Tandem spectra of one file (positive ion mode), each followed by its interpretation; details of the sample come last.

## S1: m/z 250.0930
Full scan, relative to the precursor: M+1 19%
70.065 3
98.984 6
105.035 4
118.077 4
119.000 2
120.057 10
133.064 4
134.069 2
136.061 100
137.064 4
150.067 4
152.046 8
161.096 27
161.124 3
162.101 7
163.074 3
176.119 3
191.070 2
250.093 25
Candidate ion formulas, none certain: C10H12N5O3+ (47% of fragment height). The first would be C10H11N5O3 as [M+H]+. Under C10H12N5O3+: fragments: 152.046 C6H6N3O2+, 136.061 C5H6N5+. tR 2.3 min. Collision energy 40.

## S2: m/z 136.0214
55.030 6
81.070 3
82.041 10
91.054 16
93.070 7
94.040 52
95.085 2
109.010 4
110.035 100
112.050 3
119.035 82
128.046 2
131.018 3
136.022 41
Ion formula probably C7H6NS+. This spectrum alone may not be enough to confirm it. Much of the strong signal is not assigned to this ion. The spectrum may be mixed. tR 2.3 min. Collision energy 40.

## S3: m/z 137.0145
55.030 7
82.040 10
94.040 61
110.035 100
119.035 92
Unknown. The spectrum may be mixed. tR 0.9 min. Collision energy 40.

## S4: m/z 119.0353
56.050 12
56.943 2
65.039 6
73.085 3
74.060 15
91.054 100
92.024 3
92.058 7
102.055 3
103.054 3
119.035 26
By mass alone: 65.039 C5H5+, 56.050 C3H6N+. The spectrum may be mixed. tR 0.9 min. Collision energy 40.

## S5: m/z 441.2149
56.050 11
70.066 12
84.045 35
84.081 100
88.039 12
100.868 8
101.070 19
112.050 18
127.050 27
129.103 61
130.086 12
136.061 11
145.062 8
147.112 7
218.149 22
By mass alone: 130.086 C6H12NO2+, 129.103 C6H13N2O+, 127.050 C5H7N2O2+, 112.050 C4H6N3O+, 88.039 C3H6NO2+, 84.081 C5H10N+, 84.045 C4H6NO+, 70.066 C4H8N+, 56.050 C3H6N+. Often a marker: 84.081 (lysine or pipecolate immonium), 84.045 (glutamate or glutamine fragment); isomers are possible. The spectrum may be mixed. tR 2.4 min. Collision energy 40.

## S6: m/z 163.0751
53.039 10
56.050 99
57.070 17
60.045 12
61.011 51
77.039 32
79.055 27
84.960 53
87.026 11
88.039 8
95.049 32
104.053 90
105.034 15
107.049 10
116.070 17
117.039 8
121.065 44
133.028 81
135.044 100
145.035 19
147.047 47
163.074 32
The ion is C10H11O2+. The spectrum may be mixed. tR 1.4 min. Collision energy 40.

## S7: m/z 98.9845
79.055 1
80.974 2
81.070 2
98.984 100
The ion is H4O4P+. Possibly formed in the source. tR 1.4 min. Collision energy 40.

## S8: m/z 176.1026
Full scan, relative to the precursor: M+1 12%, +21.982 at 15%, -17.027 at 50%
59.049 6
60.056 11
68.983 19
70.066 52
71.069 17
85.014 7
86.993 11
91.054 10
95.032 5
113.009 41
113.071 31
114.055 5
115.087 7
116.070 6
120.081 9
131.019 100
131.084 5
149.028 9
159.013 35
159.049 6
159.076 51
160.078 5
C6H13N3O3, seen as [M+H]+; assigned to Citrulline, NC(=O)NCCCC(N)C(=O)O. Much of the strong signal is not assigned to this ion. tR 1.5 min. Collision energy 40.

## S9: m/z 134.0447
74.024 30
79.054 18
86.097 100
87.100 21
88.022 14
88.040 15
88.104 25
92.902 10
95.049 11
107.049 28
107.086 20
The ion is C4H8NO4+. Much of the strong signal is not assigned to this ion. The spectrum may be mixed. tR 1.1 min. Collision energy 40.

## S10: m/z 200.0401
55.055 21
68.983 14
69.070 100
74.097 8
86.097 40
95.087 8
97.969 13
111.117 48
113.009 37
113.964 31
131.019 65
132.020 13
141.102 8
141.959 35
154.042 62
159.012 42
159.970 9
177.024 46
Unknown. tR 2.1 min. Collision energy 40.

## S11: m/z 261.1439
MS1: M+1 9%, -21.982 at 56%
59.050 7 C3H7O+
60.081 7 C3H10N+
69.071 5 C5H9+
70.065 22 C4H8N+
84.045 12 C4H6NO+
84.081 23 C5H10N+
85.029 76 C4H5O2+
86.097 100 C5H12N+
87.100 4
91.055 5 C7H7+
110.071 5
129.102 9 C6H13N2O+
130.050 7 C5H8NO3+
130.086 4 C6H12NO2+
136.076 12 C8H10NO+
145.050 10 C6H9O4+
147.112 5 C6H15N2O2+
148.060 20 C5H10NO4+
150.058 5
177.024 4
244.164 7
261.144 26 C11H21N2O5+ (precursor)
Ion formula probably C11H21N2O5+. This spectrum alone may not be enough to confirm it. (p = 0.80). tR 1.3 min. Collision energy 40.
Structure candidates for C11H20N2O5 [M+H]+, most likely first: 0.10 gamma-Glutamylleucine, CC(C)CC(NC(=O)CCC(N)C(=O)O)C(=O)O; 0.05 gamma-Glu-Ile, CCC(C)C(NC(=O)CCC(N)C(=O)O)C(=O)O; 0.85 not listed

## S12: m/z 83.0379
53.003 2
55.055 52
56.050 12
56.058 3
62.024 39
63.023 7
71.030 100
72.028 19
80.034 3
Not annotated. The spectrum may be mixed. tR 2.0 min. Collision energy 40.

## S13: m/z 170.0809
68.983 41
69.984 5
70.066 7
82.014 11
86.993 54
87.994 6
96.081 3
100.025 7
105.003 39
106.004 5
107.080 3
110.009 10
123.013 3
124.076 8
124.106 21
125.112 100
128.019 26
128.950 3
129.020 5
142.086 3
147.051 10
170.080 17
Ion formula probably C8H12NO3+. This spectrum alone may not be enough to confirm it. Much of the strong signal is not assigned to this ion. The spectrum may be mixed. tR 2.4 min. Collision energy 40.

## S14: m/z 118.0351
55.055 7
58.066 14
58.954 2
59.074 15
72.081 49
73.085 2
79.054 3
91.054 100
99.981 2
Not annotated. The spectrum may be mixed. tR 2.3 min. Collision energy 40.

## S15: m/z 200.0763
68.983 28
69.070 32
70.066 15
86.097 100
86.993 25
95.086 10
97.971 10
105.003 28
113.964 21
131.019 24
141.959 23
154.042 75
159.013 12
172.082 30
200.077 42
Mass differences fit CO to 172.082. By mass alone: 95.086 C7H11+, 69.070 C5H9+. tR 1.2 min. Collision energy 40.

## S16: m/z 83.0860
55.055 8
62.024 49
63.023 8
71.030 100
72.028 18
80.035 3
By mass alone: 55.055 C4H7+. The spectrum may be mixed. tR 2.4 min. Collision energy 40.

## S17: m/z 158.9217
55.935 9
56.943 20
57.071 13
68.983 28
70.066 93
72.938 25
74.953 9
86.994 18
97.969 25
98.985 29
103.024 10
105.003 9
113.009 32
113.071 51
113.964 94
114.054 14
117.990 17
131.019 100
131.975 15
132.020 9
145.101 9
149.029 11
No annotation. The spectrum may be mixed. tR 1.2 min. Collision energy 40.

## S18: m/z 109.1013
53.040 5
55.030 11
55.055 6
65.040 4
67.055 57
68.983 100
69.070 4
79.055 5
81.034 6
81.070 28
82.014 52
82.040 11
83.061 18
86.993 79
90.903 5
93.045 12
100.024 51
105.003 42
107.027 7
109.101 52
Ion formula probably C8H13+. This spectrum alone may not be enough to confirm it. Much of the strong signal is not assigned to this ion. tR 0.9 min. Collision energy 40.

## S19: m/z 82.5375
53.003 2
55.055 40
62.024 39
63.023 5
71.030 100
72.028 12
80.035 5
No annotation. The spectrum may be mixed. tR 1.0 min. Collision energy 40.

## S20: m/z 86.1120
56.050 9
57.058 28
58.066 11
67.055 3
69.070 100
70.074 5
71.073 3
No confident match or formula. The spectrum may be mixed. tR 1.1 min. Collision energy 40.

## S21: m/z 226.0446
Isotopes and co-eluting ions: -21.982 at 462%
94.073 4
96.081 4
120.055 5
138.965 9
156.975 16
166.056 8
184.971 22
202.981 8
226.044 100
Reads as inorganic or metal-containing ion. (p = 0.80). tR 1.1 min. Collision energy 40.

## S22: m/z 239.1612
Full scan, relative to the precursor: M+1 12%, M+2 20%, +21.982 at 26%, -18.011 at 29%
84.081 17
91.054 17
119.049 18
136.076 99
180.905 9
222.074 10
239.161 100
No annotation. tR 1.4 min. Collision energy 40.

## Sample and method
Sample origin: Homo sapiens
MS platform: Thermo Q Exactive HF-X Orbitrap
This injection: material: gastric cancer cells; method: positive ion mode; strain: SNU-668 Erastin-resistant; genotype: ESRP1 knockdown (shRNA); treatment: Knockout; chromatography: Reversed phase; ACQUITY UPLC HSS T3 (100 x 2.1 mm, 1.8 µm)
Dataset: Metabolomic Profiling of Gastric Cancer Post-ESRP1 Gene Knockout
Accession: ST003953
